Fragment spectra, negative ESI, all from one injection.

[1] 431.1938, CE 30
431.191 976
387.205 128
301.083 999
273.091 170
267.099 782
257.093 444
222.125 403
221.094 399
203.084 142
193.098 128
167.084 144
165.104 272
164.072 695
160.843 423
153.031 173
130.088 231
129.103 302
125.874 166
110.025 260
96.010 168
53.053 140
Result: Small ions: 165.104 C9H13N2O-, 153.031 C6H5N2O3-, 129.103 C6H13N2O-, 110.025 C5H4NO2-. Ranked ion formulas (unconfirmed): C21H27N4O6- (65% of fragment height). It comes off at 3.9 min.

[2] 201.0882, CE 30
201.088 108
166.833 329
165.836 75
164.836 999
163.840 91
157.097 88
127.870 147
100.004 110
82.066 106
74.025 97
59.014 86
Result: Likely formula C8H14N2O4 ([M-H]-, ion C8H13N2O4-). Some main peaks are unassigned, so the spectrum may be mixed. The spectrum may be mixed. It comes off at 3.9 min.

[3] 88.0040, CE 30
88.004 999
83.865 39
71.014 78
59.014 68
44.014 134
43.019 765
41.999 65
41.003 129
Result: Mass differences fit CO2 to 44.014. Small ions: 41.003 C2HO-. It comes off at 3.9 min.

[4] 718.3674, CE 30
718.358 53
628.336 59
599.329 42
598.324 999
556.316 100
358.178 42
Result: Mass differences fit C6H10O5 to 556.316. It comes off at 3.9 min.

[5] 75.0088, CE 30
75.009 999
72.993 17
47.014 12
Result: Ion formula C2H3O3-; adduct and structure open. May be an in-source fragment. It comes off at 4.0 min.

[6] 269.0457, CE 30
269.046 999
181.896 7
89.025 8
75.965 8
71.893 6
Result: Ion formula probably C15H9O5-. It comes off at 4.0 min.

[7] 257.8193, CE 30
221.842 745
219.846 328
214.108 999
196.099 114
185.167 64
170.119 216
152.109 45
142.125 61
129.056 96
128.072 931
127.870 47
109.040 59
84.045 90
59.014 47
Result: Reads as inorganic or metal-containing ion. A better scan would help confirm this. Estimated probability 0.78. The spectrum may be mixed. It comes off at 4.0 min.

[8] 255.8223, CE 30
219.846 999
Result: Reads as inorganic or metal-containing ion. A better scan would help confirm this. Estimated probability 0.78. It comes off at 4.0 min.

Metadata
Organism or sample type: Lacticaseibacillus casei
Instrument: Thermo Orbitrap Exploris 120
This injection: time: 2 hours; medium: MRS; treatment: hydrogen peroxide oxidative stress; material: bacterial cells; dose: 1.5 mM; method: negative ion mode, reversed phase; genotype: evolved strain
Dataset: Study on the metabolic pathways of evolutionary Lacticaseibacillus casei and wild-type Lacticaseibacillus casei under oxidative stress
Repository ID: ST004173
